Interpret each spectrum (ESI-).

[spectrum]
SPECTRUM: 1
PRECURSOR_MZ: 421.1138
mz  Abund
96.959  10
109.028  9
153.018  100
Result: Ion C20H21O10-, likely [M-H]- of C20H22O10; structure open.

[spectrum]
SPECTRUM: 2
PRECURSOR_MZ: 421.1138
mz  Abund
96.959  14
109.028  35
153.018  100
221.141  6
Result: Ion C20H21O10-, likely [M-H]- of C20H22O10; structure open.

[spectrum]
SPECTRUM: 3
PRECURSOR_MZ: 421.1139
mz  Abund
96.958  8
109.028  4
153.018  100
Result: Ion C20H21O10-, likely [M-H]- of C20H22O10; structure open.

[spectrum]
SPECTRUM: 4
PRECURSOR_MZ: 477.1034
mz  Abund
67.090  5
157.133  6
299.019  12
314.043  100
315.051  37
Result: Likely Rhamnetin 3-galactoside, COc1cc(O)c2c(=O)c(OC3OC(CO)C(O)C(O)C3O)c(-c3ccc(O)c(O)c3)oc2c1 or a close isomer (C22H22O12, [M-H]-).
Assigned peaks: 315.051: C16H11O7-; 314.043: C16H10O7-•
Candidates for C22H22O12 [M-H]-, with the chance of each: Rhamnetin 3-galactoside, COc1cc(O)c2c(=O)c(OC3OC(CO)C(O)C(O)C3O)c(-c3ccc(O)c(O)c3)oc2c1 (0.14); Isorhamnetin-3-O-glucoside, COc1cc(-c2oc3cc(O)cc(O)c3c(=O)c2OC2OC(CO)C(O)C(O)C2O)ccc1O (0.08); not listed (0.78)

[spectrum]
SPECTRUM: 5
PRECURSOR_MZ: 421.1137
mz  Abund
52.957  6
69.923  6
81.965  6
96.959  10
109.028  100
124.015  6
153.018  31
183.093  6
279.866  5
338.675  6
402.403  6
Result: The ion is C20H21O10-.

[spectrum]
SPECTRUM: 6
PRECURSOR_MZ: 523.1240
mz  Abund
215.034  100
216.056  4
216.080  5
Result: Best ion formula, uncertain: C27H23O11-.
Assigned peaks: 215.034: C12H7O4-
Candidates for C27H24O11 [M-H]-, with the chance of each: O=C(C=Cc1ccc(O)cc1)OCC1OC(Oc2cccc3cc4c(c(O)c23)C(=O)OC4)C(O)C(O)C1O (0.15); not listed (0.85)

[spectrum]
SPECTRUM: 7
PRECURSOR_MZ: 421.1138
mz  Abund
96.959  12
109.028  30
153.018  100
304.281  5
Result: Ion C20H21O10-, likely [M-H]- of C20H22O10; structure open.

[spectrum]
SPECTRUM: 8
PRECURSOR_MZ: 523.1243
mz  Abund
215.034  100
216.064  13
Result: Best ion formula, uncertain: C27H23O11-. A better scan would help confirm this.
Assigned peaks: 216.064: C9H12O6-•; 215.034: C12H7O4-
Candidates for C27H24O11 [M-H]-, with the chance of each: O=C(C=Cc1ccc(O)cc1)OCC1OC(Oc2cccc3cc4c(c(O)c23)C(=O)OC4)C(O)C(O)C1O (0.11); not listed (0.89)

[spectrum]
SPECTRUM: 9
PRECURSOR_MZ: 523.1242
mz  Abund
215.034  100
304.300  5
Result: Best ion formula, uncertain: C27H23O11-. A better scan would help confirm this.
Assigned peaks: 215.034: C12H7O4-
Candidates for C27H24O11 [M-H]-, with the chance of each: O=C(C=Cc1ccc(O)cc1)OCC1OC(Oc2cccc3cc4c(c(O)c23)C(=O)OC4)C(O)C(O)C1O (0.11); not listed (0.89)

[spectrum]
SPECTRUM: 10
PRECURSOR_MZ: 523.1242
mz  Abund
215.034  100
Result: Best ion formula, uncertain: C27H23O11-. A better scan would help confirm this.
Assigned peaks: 215.034: C12H7O4-

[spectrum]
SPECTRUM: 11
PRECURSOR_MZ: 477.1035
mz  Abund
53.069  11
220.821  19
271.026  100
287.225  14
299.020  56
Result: Tentatively Isorhamnetin-3-O-glucoside, COc1cc(-c2oc3cc(O)cc(O)c3c(=O)c2OC2OC(CO)C(O)C(O)C2O)ccc1O or a related isomer (C22H22O12, [M-H]-).
Candidates for C22H22O12 [M-H]-, with the chance of each: 6-Methoxykaempferol 3-O-glucoside, COc1c(O)cc2oc(-c3ccc(O)cc3)c(OC3OC(CO)C(O)C(O)C3O)c(=O)c2c1O (0.11); Isorhamnetin-3-O-glucoside, COc1cc(-c2oc3cc(O)cc(O)c3c(=O)c2OC2OC(CO)C(O)C(O)C2O)ccc1O (0.11); Tamarixin, COc1ccc(-c2oc3cc(O)cc(O)c3c(=O)c2OC2OC(CO)C(O)C(O)C2O)cc1O (0.04); not listed (0.74)

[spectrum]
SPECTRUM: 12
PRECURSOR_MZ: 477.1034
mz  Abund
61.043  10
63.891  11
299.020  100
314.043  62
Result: Tentatively Rhamnetin 3-galactoside, COc1cc(O)c2c(=O)c(OC3OC(CO)C(O)C(O)C3O)c(-c3ccc(O)c(O)c3)oc2c1 or a related isomer (C22H22O12, [M-H]-).
Assigned peaks: 314.043: C16H10O7-•
Candidates for C22H22O12 [M-H]-, with the chance of each: Rhamnetin 3-galactoside, COc1cc(O)c2c(=O)c(OC3OC(CO)C(O)C(O)C3O)c(-c3ccc(O)c(O)c3)oc2c1 (0.59); Azaleatin 3-O-glucoside, COc1cc(O)cc2oc(-c3ccc(O)c(O)c3)c(OC3OC(CO)C(O)C(O)C3O)c(=O)c12 (0.15); not listed (0.26)

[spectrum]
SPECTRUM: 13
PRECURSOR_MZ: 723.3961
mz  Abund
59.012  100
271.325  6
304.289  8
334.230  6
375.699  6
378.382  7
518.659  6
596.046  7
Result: Best ion formula, uncertain: C38H59O13-.

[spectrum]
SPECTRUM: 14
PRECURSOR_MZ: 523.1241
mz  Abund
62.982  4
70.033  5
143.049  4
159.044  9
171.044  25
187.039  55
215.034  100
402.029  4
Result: Best ion formula, uncertain: C27H23O11-.
Assigned peaks: 215.034: C12H7O4-
Candidates for C27H24O11 [M-H]-, with the chance of each: O=C(C=Cc1ccc(O)cc1)OCC1OC(Oc2cccc3cc4c(c(O)c23)C(=O)OC4)C(O)C(O)C1O (0.15); not listed (0.85)

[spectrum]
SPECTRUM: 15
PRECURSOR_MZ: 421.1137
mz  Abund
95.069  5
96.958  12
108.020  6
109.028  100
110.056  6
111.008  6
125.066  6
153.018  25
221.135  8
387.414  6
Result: The ion is C20H21O10-.

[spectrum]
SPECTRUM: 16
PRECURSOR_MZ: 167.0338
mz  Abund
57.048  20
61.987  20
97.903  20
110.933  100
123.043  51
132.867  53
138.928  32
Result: Likely inorganic or metal-containing ion.

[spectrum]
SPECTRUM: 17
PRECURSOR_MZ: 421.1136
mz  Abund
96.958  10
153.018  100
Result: Ion C20H21O10-, likely [M-H]- of C20H22O10; structure open.

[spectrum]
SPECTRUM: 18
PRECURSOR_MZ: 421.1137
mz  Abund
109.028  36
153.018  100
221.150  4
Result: Ion C20H21O10-, likely [M-H]- of C20H22O10; structure open.

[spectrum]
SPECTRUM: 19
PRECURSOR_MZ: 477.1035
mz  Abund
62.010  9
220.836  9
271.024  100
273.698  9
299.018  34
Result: Ion C22H21O12-, likely [M-H]- of C22H22O12; structure open.
Candidates for C22H22O12 [M-H]-, with the chance of each: Isorhamnetin-3-O-glucoside, COc1cc(-c2oc3cc(O)cc(O)c3c(=O)c2OC2OC(CO)C(O)C(O)C2O)ccc1O (0.15); 6-Methoxykaempferol 3-O-glucoside, COc1c(O)cc2oc(-c3ccc(O)cc3)c(OC3OC(CO)C(O)C(O)C3O)c(=O)c2c1O (0.09); Tamarixin, COc1ccc(-c2oc3cc(O)cc(O)c3c(=O)c2OC2OC(CO)C(O)C(O)C2O)cc1O (0.06); not listed (0.70)

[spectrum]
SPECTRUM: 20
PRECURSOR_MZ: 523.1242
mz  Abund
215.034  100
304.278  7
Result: Best ion formula, uncertain: C27H23O11-. A better scan would help confirm this.

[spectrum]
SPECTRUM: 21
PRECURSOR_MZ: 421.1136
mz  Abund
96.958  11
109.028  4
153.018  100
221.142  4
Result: Ion C20H21O10-, likely [M-H]- of C20H22O10; structure open.

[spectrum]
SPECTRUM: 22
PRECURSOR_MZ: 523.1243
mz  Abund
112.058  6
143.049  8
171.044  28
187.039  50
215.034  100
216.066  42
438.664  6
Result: Best ion formula, uncertain: C27H23O11-.

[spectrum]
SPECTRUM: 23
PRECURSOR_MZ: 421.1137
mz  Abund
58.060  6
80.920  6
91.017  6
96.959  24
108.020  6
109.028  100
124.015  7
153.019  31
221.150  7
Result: The ion is C20H21O10-. Some main peaks are unassigned, so the spectrum may be mixed.

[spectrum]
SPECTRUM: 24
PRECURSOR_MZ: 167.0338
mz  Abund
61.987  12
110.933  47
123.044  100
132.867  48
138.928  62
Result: Likely inorganic or metal-containing ion.

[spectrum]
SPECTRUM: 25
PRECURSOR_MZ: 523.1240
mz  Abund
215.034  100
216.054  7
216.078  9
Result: Best ion formula, uncertain: C27H23O11-.
Assigned peaks: 215.034: C12H7O4-
Candidates for C27H24O11 [M-H]-, with the chance of each: O=C(C=Cc1ccc(O)cc1)OCC1OC(Oc2cccc3cc4c(c(O)c23)C(=O)OC4)C(O)C(O)C1O (0.11); not listed (0.89)
